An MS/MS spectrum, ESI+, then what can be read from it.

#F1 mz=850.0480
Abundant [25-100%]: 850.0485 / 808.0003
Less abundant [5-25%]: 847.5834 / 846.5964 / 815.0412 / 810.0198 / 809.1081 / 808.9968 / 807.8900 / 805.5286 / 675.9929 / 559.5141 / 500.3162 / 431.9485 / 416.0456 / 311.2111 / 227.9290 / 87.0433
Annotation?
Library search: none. No confident formula. Precursor loses C3H6 to 808.0003. Fragments with one fitting formula: 87.0433 C4H7O2+. It comes off at 12.8 min.

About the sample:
Species: Mus musculus
Mass spectrometer: maXis
Preparation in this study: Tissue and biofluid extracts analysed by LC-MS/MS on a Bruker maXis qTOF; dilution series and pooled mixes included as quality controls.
Treatment: saline, no Streptococcus
Material: fluid
Dataset: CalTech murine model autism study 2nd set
